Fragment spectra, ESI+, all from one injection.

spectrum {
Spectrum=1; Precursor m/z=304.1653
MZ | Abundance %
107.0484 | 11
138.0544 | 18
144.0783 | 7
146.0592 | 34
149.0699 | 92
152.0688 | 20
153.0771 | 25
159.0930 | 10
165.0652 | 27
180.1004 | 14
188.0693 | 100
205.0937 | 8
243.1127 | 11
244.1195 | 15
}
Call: Tentatively Val-trp, CC(C)C(N)C(=O)NC(Cc1c[nH]c2ccccc12)C(=O)O or a related isomer (C16H21N3O3, [M+H]+). This scan alone may not settle the call. (p = 0.54). Observed at 3.1 min.
Peak formulas, by exact mass: 107.0484 = C7H7O+; 138.0544 = C7H8NO2+; 144.0783 = C10H10N+; 146.0592 = C9H8NO+; 149.0699 = C8H9N2O+; 152.0688 = C8H10NO2+; 165.0652 = C8H9N2O2+; 180.1004 = C10H14NO2+; 188.0693 = C11H10NO2+; 205.0937 = C11H13N2O2+ (C5H9NO lost); 243.1127 = C14H15N2O2+ (C2H7NO lost)
Structure candidates for C16H21N3O3 [M+H]+, most likely first: Val-trp, CC(C)C(N)C(=O)NC(Cc1c[nH]c2ccccc12)C(=O)O, p=0.54; 2-(2-aminopentanoylamino)-3-(1H-indol-3-yl)propanoic acid, CCCC(N)C(=O)NC(Cc1c[nH]c2ccccc12)C(=O)O, p=0.06; tryptophylvaline, CC(C)C(NC(=O)C(N)Cc1c[nH]c2ccccc12)C(=O)O, p=0.03; not listed, p=0.37

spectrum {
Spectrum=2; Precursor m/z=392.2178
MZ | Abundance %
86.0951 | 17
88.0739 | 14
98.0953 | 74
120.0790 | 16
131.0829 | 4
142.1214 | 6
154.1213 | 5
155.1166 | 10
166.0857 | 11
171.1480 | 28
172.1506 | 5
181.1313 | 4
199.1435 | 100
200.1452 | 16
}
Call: Best ion formula, uncertain: C20H30N3O5+. (p = 0.62). Observed at 3.1 min.
Peak formulas, by exact mass: 86.0951 = C5H12N+; 88.0739 = C4H10NO+; 98.0953 = C6H12N+; 120.0790 = C8H10N+; 142.1214 = C8H16NO+; 154.1213 = C9H16NO+; 155.1166 = C8H15N2O+; 166.0857 = C9H12NO2+; 171.1480 = C9H19N2O+; 199.1435 = C10H19N2O2+

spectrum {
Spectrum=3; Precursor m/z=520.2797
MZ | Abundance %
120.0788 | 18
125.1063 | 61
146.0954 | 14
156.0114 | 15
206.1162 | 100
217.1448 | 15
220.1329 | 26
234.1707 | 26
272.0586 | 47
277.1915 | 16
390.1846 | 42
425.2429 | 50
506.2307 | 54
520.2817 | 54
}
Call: Low-mass fragments fit 146.0954 C10H12N+, 125.1063 C7H13N2+. Observed at 3.3 min.

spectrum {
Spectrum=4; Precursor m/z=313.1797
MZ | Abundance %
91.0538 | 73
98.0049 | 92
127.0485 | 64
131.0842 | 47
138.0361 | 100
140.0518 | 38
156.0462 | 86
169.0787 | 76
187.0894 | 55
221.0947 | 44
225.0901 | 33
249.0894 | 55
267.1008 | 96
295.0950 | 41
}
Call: Low-mass fragments fit 91.0538 C7H7+. Often a marker: 91.0538 (benzyl or tropylium); isomers are possible. Observed at 3.6 min.

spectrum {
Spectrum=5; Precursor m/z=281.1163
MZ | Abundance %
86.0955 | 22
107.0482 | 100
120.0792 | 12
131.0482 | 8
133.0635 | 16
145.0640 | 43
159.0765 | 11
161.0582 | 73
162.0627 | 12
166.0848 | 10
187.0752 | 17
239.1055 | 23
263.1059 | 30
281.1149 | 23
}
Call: Mass differences fit H2O to 263.1059, C2H2O to 239.1055. Low-mass fragments fit 86.0955 C5H12N+. Often a marker: 86.0955 (leucine or isoleucine immonium); isomers are possible. Observed at 3.5 min.

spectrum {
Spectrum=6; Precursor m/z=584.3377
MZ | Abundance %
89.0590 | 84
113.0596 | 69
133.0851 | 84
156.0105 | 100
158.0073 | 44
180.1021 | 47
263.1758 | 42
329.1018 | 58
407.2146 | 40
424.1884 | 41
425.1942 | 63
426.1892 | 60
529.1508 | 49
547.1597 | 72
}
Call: Best ion formula, uncertain: C30H50NO10+. This spectrum alone may not be enough to confirm it. (p = 0.54). Observed at 4.2 min.
Peak formulas, by exact mass: 89.0590 = C4H9O2+; 113.0596 = C6H9O2+; 133.0851 = C6H13O3+; 158.0073 = C5H4NO5+; 180.1021 = C10H14NO2+; 263.1758 = C20H23+

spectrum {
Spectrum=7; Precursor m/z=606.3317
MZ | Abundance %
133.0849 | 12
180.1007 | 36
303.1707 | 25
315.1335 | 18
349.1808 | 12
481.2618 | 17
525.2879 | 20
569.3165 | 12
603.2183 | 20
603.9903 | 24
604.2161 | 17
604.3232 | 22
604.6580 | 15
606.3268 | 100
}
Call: Best ion formula, uncertain: C33H44N5O6+. Another ion of the same compound would help confirm this. (p = 0.53). Observed at 4.2 min.
Peak formulas, by exact mass: 180.1007 = C10H14NO2+; 481.2618 = C28H37N2O5+; 525.2879 = C30H41N2O6+ (C3H3N3 lost); 606.3268 = precursor

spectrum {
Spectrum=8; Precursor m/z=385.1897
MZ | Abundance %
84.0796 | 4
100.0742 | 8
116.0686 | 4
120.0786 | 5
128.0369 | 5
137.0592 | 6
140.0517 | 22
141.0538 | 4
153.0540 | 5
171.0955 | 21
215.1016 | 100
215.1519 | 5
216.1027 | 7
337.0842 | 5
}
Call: [M+H]+ of C17H28N4O4S; best candidate, uncertain: CC(C)c1nc(CN(C)C(=O)NC(CCN2CCOCC2)C(=O)O)cs1. Likely class: Carboxylic acids and derivatives. (p = 0.70). Observed at 3.0 min.
Peak formulas, by exact mass: 84.0796 = C5H10N+; 100.0742 = C5H10NO+; 116.0686 = C5H10NO2+; 120.0786 = C8H10N+; 137.0592 = C8H9O2+; 140.0517 = C7H10NS+; 153.0540 = C8H9O3+; 215.1016 = C9H15N2O4+; 215.1519 = C14H19N2+
Structure candidates for C17H28N4O4S [M+H]+, most likely first: CC(C)c1nc(CN(C)C(=O)NC(CCN2CCOCC2)C(=O)O)cs1, p=0.70; not listed, p=0.30

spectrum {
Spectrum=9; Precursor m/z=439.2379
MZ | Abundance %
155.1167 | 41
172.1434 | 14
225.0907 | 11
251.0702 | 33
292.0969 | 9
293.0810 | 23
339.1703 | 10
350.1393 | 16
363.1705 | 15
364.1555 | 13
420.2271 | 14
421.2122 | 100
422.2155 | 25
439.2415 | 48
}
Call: Likely Lunarine, O=C1CCC23C=CC(=O)NCCCCNCCCNC(=O)C=Cc4ccc(c2c4)OC3C1 (C25H31N3O4, [M+H]+). Likely class: Coumarans. The selected precursor is its M+1 isotope peak. (p = 0.76). Observed at 3.0 min.

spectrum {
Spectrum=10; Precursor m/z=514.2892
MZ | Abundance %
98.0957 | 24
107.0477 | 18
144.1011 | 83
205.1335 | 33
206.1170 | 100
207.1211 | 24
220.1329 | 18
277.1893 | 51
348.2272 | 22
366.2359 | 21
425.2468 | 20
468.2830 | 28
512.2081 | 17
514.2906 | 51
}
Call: Best ion formula, uncertain: C28H40N3O6+. (p = 0.59). Observed at 3.2 min.
Peak formulas, by exact mass: 98.0957 = C6H12N+; 107.0477 = C7H7O+; 144.1011 = C7H14NO2+; 205.1335 = C12H17N2O+; 206.1170 = C12H16NO2+; 220.1329 = C13H18NO2+; 277.1893 = C16H25N2O2+; 366.2359 = C19H32N3O4+; 468.2830 = C27H38N3O4+ (CH2O2 lost); 514.2906 = precursor

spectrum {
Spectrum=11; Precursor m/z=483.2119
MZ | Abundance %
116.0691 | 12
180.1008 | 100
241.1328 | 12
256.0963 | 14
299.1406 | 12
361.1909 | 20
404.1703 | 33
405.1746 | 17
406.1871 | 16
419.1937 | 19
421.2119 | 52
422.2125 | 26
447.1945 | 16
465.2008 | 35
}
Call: C26H31N2O7+; most likely C26H30N2O7 as [M+H]+. No structure assigned. (p = 0.88). Observed at 2.8 min.
Peak formulas, by exact mass: 116.0691 = C5H10NO2+; 180.1008 = C10H14NO2+; 241.1328 = C15H17N2O+; 256.0963 = C15H14NO3+; 299.1406 = C22H19O+; 419.1937 = C25H27N2O4+ (CH2O2 + H2O lost); 421.2119 = C25H29N2O4+ (CH2O3 lost); 465.2008 = C26H29N2O6+ (H2O lost)

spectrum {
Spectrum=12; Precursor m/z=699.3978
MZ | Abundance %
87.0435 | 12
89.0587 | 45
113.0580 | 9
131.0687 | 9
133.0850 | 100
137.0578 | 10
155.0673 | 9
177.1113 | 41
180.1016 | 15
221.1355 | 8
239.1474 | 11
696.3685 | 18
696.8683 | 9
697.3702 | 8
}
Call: Low-mass fragments fit 89.0587 C4H9O2+, 87.0435 C4H7O2+. Often a marker: 89.0587 (polyethylene glycol unit); isomers are possible. Observed at 4.0 min.

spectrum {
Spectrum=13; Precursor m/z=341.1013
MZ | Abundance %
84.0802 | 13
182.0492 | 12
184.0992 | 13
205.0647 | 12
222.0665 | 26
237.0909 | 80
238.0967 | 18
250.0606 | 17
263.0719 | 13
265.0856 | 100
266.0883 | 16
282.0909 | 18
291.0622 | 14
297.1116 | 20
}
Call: Tentative formulas, best first: C20H13N4O2+ 0.45. Mass differences fit CO2 to 297.1116. Low-mass fragments fit 84.0802 C5H10N+. Observed at 3.3 min.

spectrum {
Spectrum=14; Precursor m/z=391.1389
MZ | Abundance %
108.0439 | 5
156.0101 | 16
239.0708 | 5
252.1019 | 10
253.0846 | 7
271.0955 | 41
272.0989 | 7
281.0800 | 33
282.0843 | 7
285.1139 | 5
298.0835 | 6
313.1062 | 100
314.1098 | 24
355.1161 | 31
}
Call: C20H23O8+; most likely C20H22O8 as [M+H]+. No structure assigned. (p = 0.83). Observed at 3.8 min.
Peak formulas, by exact mass: 253.0846 = C16H13O3+; 271.0955 = C16H15O4+; 281.0800 = C17H13O4+; 313.1062 = C18H17O5+ (C2H6O3 lost); 355.1161 = C20H19O6+ (2 H2O lost)
Structure candidates for C20H22O8 [M+H]+, most likely first: COc1cc(CCC(=O)O)cc(-c2cc(CCC(=O)O)cc(OC)c2O)c1O, p=0.30; COc1ccc(-c2c(CCC(=O)O)cc(OC)c(OC)c2OC)c(C(=O)O)c1, p=0.04; not listed, p=0.66

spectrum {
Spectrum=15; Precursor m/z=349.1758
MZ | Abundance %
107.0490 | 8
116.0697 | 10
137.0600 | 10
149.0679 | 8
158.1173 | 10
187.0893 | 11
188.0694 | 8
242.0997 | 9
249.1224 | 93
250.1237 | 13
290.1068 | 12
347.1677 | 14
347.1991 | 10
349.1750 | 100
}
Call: Low-mass fragments fit 158.1173 C8H16NO2+, 116.0697 C5H10NO2+. Observed at 2.9 min.

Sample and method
Sample origin: Homo sapiens
Instrument: maXis
Preparation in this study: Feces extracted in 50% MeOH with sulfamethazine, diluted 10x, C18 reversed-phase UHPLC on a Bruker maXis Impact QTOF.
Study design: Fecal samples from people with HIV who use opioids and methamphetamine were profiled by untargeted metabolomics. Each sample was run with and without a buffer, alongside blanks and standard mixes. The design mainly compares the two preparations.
Sample: treatment: no buffer; method: C18 RP-UHPLC, Bruker maXis Impact; extract: 50% methanol; clinical group: HIV infection with opioid and methamphetamine addiction; material: feces
Data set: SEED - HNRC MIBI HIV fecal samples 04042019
Tags: CMI, SEED, HIV, fecal, Human
Repository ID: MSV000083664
